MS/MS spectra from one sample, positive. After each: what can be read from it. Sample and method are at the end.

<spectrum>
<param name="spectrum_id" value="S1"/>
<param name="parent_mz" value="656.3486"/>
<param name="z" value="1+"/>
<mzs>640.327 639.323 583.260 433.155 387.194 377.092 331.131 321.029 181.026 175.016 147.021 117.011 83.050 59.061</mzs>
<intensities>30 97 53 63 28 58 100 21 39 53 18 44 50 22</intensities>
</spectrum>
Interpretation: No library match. No confident formula. Losses from the precursor: NH3 to 639.323. Small ions: 59.061 C2H7N2+. tR 4.8 min.

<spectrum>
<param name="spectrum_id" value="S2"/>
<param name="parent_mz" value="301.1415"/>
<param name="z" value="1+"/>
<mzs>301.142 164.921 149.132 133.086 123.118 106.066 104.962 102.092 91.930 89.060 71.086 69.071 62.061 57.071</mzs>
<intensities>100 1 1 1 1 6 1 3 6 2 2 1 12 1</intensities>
<label>"C13H21N2O6+ (precursor)" "" "C11H17+" "C6H13O3+" "C9H15+" "C7H8N+" "" "C5H12NO+" "" "C4H9O2+" "C5H11+" "C5H9+" "C2H8NO+" "C4H9+"</label>
</spectrum>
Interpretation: Ion formula probably C13H21N2O6+. The call may need more than this one scan. tR 4.8 min.

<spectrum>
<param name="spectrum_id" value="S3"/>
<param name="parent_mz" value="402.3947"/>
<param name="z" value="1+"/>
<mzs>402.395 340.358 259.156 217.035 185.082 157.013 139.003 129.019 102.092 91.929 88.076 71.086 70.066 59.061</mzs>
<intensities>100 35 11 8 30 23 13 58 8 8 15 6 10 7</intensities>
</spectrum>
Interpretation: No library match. No confident formula. Small ions: 88.076 C4H10NO+, 71.086 C5H11+, 70.066 C4H8N+, 59.061 C2H7N2+. tR 4.8 min.

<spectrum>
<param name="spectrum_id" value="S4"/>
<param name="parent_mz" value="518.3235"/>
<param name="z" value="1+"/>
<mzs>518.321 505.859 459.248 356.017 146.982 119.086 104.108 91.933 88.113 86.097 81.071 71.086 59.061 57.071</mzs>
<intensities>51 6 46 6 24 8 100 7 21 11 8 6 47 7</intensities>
<label>"C24H50NNaO7P+ (precursor)" "" "C21H41NaO7P+ loss of C3H9N" "" "C2H5NaO4P+" "C9H11+" "C5H14NO+" "" "C5H14N+" "C5H12N+" "C6H9+" "C5H11+" "" "C4H9+"</label>
</spectrum>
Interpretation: A weak lead: LPC 16:0, C24H50NO7P, [M+Na]+. tR 4.7 min.

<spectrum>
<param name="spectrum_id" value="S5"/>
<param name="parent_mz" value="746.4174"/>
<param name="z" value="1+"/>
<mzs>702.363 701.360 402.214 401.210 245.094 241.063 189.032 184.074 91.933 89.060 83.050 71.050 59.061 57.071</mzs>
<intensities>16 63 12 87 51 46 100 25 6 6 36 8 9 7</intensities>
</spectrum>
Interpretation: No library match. No confident formula. Losses from the precursor: C2H7N to 701.360. Small ions: 89.060 C4H9O2+, 59.061 C2H7N2+, 57.071 C4H9+. tR 4.6 min.

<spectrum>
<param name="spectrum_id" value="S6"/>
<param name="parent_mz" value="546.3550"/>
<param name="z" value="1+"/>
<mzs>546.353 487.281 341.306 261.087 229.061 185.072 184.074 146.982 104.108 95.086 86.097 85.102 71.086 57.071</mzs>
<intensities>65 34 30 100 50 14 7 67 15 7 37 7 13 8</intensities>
<label>"C26H54NNaO7P+ (precursor)" "C23H45NaO7P+ loss of C3H9N" "C21H41O3+" "C9H19NaO5P+" "C8H15NaO4P+" "" "" "C2H5NaO4P+" "C5H14NO+" "C7H11+" "C5H12N+" "C6H13+" "C5H11+" "C4H9+"</label>
</spectrum>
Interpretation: Probably LPC 18:0, C26H54NO7P, as [M+Na]+. tR 4.7 min.

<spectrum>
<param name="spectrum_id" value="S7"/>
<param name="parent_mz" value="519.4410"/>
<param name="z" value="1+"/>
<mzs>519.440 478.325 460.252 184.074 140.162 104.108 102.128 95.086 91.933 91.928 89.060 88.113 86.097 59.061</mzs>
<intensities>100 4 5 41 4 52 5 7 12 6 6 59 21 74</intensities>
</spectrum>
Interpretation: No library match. No confident formula. Small ions: 104.108 C5H14NO+, 102.128 C6H16N+, 95.086 C7H11+, 89.060 C4H9O2+, 88.113 C5H14N+, 86.097 C5H12N+, 59.061 C2H7N2+. tR 4.7 min.

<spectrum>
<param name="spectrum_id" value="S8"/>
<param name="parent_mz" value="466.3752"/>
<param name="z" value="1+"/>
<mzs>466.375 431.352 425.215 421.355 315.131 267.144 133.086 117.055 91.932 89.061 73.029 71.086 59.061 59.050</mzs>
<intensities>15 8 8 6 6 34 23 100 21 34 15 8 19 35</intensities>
<label>"C24H52NO7+ (precursor)" "" "" "C23H49O6+ loss of CH3NO" "" "C11H23O7+" "" "C5H9O3+" "" "" "C3H5O2+" "C5H11+" "" "C3H7O+"</label>
</spectrum>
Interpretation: [M+NH4]+ of C24H48O7; a weak lead is CCCCCCCCCCCCCOCCOCCOCCOCCOCC(=O)OC or something close to it. Class: Carboxylic acids and derivatives. tR 4.7 min.
Possible structures for C24H48O7 [M+NH4]+ (probability): CCCCCCCCCCCCCOCCOCCOCCOCCOCC(=O)OC, p=56% | CCCCCCCCCCCCCOCCOCCOCCOCCOCCC(=O)O, p=18% | other, p=26%

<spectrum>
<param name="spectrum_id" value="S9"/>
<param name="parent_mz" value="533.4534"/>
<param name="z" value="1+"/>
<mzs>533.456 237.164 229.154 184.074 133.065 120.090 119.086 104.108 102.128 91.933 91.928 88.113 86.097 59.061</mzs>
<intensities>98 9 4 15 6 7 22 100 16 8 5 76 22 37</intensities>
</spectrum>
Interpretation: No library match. Ranked ion formulas (unconfirmed): C29H61N2O6+ (score 0.12, explains 78%). Small ions: 104.108 C5H14NO+, 102.128 C6H16N+, 88.113 C5H14N+, 86.097 C5H12N+, 59.061 C2H7N2+. tR 4.7 min.

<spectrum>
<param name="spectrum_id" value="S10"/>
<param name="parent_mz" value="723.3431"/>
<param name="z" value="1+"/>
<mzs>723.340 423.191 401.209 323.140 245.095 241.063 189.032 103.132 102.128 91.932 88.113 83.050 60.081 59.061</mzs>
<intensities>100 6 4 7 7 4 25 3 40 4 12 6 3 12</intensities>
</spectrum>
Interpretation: Ion formula probably C35H58NaO10P2+. Another ion of the same compound would help confirm this. tR 4.6 min.

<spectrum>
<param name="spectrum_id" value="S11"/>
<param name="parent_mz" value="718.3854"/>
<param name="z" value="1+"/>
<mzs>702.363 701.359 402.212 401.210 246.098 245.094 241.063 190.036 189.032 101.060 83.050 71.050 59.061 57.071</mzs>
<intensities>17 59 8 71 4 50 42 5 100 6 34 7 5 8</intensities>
<label>"" "C35H59O10P2+ loss of NH3" "" "C20H34O6P+" "" "C11H18O4P+" "C11H14O4P+" "" "C7H10O4P+" "C5H9O2+" "C5H7O+" "C4H7O+" "" "C4H9+"</label>
</spectrum>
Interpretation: C35H62NO10P2+; most likely C35H58O10P2 as [M+NH4]+. No structure assigned. tR 4.6 min.
Possible structures for C35H58O10P2 [M+NH4]+ (probability): COP(=O)(OCC(CO)(CO)COP(=O)(OC)Oc1ccc(C(C)(C)C)cc1C(C)(C)C)Oc1ccc(C(C)(C)C)cc1C(C)(C)C (in silico), p=13% | other, p=87%

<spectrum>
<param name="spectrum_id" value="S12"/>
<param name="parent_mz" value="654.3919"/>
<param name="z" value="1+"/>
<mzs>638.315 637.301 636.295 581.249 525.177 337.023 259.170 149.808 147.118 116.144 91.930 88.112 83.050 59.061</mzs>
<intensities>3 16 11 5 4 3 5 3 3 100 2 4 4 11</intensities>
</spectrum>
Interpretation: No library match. No confident formula. Small ions: 116.144 C7H18N+, 59.061 C2H7N2+. tR 4.7 min.

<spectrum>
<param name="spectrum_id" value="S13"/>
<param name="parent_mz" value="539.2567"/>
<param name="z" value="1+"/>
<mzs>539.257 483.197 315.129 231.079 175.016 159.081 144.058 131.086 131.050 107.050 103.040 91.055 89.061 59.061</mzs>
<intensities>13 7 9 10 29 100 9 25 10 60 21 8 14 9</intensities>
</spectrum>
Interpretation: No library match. Ranked ion formulas (unconfirmed): C21H39N4O12+ (score 0.09, explains 97%). Small ions: 131.086 C10H11+, 103.040 C4H7O3+, 91.055 C7H7+, 89.061 C4H9O2+, 59.061 C2H7N2+. tR 4.6 min.

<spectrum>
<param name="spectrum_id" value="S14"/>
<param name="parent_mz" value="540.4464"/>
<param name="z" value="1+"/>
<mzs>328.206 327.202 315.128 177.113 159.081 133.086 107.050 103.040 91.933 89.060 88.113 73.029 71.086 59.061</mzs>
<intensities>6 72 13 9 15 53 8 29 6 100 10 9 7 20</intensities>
<label>"" "C14H31O8+" "" "" "C11H11O+" "" "C7H7O+" "C4H7O3+" "" "" "" "C3H5O2+" "C5H11+" ""</label>
</spectrum>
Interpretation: [M+NH4]+ of C28H58O8; a weak lead is CCCCCCCCCCCCCCOCCOCCOCCOCCOCCOCCOCCO or something close to it. tR 4.7 min.
Possible structures for C28H58O8 [M+NH4]+ (probability): CCCCCCCCCCCCCCOCCOCCOCCOCCOCCOCCOCCO, p=57% | other, p=43%

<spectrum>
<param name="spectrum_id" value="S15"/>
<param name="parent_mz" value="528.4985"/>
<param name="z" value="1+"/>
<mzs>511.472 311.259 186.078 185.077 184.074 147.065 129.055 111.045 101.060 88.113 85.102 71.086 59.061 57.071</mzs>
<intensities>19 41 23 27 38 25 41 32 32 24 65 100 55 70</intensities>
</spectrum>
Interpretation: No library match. Ranked ion formulas (unconfirmed): C32H66NO4+ (score 0.88, explains 76%). If C32H66NO4+: peaks explained: 511.472 C32H63O4+, 147.065 C6H11O4+, 129.055 C6H9O3+, 111.045 C6H7O2+, 101.060 C5H9O2+, 85.102 C6H13+, 71.086 C5H11+, 57.071 C4H9+. Losses from the precursor: NH3 to 511.472. tR 4.7 min.

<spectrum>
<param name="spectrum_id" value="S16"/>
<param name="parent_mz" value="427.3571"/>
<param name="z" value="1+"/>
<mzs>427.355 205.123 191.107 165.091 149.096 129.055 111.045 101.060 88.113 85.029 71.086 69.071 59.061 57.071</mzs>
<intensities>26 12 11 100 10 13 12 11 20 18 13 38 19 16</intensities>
<label>"C29H47O2+ (precursor)" "C13H17O2+" "C12H15O2+" "C10H13O2+" "C10H13O+" "" "C6H7O2+" "C5H9O2+" "" "C4H5O2+" "C5H11+" "C5H9+" "" "C4H9+"</label>
</spectrum>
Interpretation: C29H47O2+; most likely C29H46O2 as [M+H]+. No structure assigned. A better scan would help confirm this. tR 4.7 min.
Possible structures for C29H46O2 [M+H]+ (probability): CC(C)=CCCC(C)=CCCC(C)CCCC1(C)CCc2c(C)c(O)c(C)c(C)c2O1, p=44% | other, p=56%

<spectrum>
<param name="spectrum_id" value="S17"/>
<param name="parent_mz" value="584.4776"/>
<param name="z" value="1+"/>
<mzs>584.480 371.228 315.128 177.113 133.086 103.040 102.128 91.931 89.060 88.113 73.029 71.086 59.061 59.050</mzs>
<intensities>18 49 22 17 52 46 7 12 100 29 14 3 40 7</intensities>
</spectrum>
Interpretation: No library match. No confident formula. Small ions: 103.040 C4H7O3+, 102.128 C6H16N+, 89.060 C4H9O2+, 88.113 C5H14N+, 73.029 C3H5O2+, 59.061 C2H7N2+, 59.050 C3H7O+. tR 4.6 min.

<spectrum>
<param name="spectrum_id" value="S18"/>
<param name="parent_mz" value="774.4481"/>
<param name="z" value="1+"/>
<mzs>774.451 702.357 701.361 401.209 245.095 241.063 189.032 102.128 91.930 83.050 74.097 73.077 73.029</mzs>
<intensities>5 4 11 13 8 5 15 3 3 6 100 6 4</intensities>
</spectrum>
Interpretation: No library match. No confident formula. Small ions: 74.097 C4H12N+, 73.077 C3H9N2+. tR 4.6 min.

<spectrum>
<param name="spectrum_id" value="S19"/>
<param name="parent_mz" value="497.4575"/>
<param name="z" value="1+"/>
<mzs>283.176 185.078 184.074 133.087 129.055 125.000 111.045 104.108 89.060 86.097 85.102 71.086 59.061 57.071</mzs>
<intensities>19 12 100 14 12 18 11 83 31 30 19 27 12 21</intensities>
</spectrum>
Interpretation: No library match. No confident formula. Small ions: 104.108 C5H14NO+, 89.060 C4H9O2+, 86.097 C5H12N+, 85.102 C6H13+, 71.086 C5H11+, 59.061 C2H7N2+, 57.071 C4H9+. tR 4.8 min.

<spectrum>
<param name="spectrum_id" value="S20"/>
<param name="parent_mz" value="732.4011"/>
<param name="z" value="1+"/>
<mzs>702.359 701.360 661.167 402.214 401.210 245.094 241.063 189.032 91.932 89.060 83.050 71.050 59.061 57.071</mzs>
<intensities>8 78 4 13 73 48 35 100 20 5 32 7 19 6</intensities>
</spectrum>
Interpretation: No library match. No confident formula. Losses from the precursor: CH5N to 701.360. Small ions: 59.061 C2H7N2+, 57.071 C4H9+. tR 4.7 min.

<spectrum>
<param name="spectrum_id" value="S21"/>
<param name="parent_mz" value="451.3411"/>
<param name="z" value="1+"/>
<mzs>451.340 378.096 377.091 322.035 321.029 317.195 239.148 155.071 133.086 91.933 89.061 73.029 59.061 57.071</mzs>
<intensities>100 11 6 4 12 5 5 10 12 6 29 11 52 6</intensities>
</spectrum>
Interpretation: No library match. No confident formula. Small ions: 89.061 C4H9O2+, 73.029 C3H5O2+, 59.061 C2H7N2+, 57.071 C4H9+. tR 4.8 min.

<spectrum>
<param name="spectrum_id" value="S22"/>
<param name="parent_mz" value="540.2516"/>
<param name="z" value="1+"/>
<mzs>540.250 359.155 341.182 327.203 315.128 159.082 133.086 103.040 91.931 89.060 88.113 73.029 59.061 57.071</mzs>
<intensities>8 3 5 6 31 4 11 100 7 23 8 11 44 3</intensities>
<label>"C25H44Cl2NO7+ (precursor)" "" "C20H31Cl2+" "" "C17H25Cl2O+" "" "" "C4H7O3+" "" "" "" "C3H5O2+" "" ""</label>
</spectrum>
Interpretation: Ion formula probably C25H44Cl2NO7+. tR 4.6 min.

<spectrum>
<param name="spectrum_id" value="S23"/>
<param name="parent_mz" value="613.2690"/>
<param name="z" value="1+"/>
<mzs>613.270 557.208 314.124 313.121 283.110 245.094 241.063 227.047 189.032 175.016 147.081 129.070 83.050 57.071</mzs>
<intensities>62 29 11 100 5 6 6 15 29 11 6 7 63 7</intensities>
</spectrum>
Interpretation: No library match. No confident formula. Losses from the precursor: C4H8 to 557.208. Small ions: 57.071 C4H9+. tR 4.8 min.

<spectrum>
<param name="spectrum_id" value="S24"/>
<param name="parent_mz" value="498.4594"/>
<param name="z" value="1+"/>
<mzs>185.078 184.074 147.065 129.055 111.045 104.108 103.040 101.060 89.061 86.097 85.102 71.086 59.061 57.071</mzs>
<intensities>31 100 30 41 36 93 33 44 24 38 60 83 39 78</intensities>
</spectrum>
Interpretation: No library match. No confident formula. Small ions: 104.108 C5H14NO+, 103.040 C4H7O3+, 89.061 C4H9O2+, 86.097 C5H12N+, 85.102 C6H13+, 71.086 C5H11+, 59.061 C2H7N2+, 57.071 C4H9+. tR 4.7 min.

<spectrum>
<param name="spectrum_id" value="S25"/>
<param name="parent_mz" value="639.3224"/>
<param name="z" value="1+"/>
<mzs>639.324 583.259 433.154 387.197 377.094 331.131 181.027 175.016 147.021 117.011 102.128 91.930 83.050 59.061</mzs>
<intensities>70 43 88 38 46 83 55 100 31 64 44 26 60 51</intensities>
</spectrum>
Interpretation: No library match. No confident formula. Small ions: 102.128 C6H16N+, 59.061 C2H7N2+. tR 4.7 min.

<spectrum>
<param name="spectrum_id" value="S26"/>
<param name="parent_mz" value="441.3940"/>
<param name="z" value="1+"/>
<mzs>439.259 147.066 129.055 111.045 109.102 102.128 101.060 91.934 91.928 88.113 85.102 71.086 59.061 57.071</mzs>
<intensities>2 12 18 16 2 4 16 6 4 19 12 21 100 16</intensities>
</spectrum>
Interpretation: C27H53O4+; most likely C27H52O4 as [M+H]+. No structure assigned. Some main peaks are unassigned, so the spectrum may be mixed. tR 4.7 min.

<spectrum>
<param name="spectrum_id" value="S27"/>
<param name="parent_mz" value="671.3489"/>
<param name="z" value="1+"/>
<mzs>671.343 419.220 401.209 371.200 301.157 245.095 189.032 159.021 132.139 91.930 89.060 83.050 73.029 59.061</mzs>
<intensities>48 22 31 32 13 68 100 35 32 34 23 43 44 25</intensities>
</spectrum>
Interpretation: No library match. Ranked ion formulas (unconfirmed): C41H48N2NaO5+ (score 0.10, explains 94%). Small ions: 132.139 C7H18NO+, 89.060 C4H9O2+, 73.029 C3H5O2+, 59.061 C2H7N2+. tR 4.7 min.

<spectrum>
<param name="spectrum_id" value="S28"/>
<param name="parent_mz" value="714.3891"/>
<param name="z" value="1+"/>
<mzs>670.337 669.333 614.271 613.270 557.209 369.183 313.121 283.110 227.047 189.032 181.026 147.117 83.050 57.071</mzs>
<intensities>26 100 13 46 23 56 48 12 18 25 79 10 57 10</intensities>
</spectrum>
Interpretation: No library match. No confident formula. Losses from the precursor: C2H7N to 669.333. Small ions: 57.071 C4H9+. tR 4.8 min.

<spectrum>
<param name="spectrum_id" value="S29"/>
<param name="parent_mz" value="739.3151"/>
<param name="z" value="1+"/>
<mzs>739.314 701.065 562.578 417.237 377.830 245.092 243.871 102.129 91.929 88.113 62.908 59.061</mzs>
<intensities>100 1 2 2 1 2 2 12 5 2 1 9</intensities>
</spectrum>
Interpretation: Ion formula probably C35H58KO10P2+. Another ion of the same compound would help confirm this. tR 4.6 min.

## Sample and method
Species: Homo sapiens
Acquired on: Q-Exactive
Preparation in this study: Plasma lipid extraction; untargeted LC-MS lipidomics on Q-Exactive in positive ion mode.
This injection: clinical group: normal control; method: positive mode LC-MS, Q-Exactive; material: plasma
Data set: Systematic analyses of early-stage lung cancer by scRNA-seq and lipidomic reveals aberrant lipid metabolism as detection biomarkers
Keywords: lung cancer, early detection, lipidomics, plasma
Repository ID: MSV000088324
